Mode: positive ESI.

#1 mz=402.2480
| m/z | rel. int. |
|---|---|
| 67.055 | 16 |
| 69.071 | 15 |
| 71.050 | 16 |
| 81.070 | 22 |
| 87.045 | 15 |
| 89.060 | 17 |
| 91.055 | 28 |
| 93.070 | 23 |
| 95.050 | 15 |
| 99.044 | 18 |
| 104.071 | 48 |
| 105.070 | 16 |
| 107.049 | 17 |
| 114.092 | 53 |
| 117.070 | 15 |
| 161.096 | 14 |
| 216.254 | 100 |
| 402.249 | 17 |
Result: Best ion formula, uncertain: C20H36NO7+. A better scan would help confirm this. (p = 0.81). RT 2.3 min. Collision energy 35.
Assigned peaks: 402.249 C20H36NO7+ (precursor) | 161.096 C11H13O+ | 117.070 C9H9+ | 114.092 C6H12NO+ | 107.049 C7H7O+ | 105.070 C8H9+ | 104.071 C4H10NO2+ | 99.044 C5H7O2+ | 95.050 C6H7O+ | 93.070 C7H9+ | 91.055 C7H7+ | 89.060 C4H9O2+ | 87.045 C4H7O2+ | 81.070 C6H9+ | 71.050 C4H7O+ | 69.071 C5H9+ | 67.055 C5H7+

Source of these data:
Instrument: Q Exactive
Study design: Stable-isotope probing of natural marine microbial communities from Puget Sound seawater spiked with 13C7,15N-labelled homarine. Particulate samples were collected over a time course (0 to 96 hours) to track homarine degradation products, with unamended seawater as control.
Method: HILIC positive mode DDA
Setting: Puget Sound seawater, 8 m depth, summer
Dose: 90 nM
Latitude and longitude as deposited: 48.15 N, 123.01 W
Treatment: 13C7,15N-labelled homarine
Time: 96 hours
Material: marine particulate matter on filter
Study: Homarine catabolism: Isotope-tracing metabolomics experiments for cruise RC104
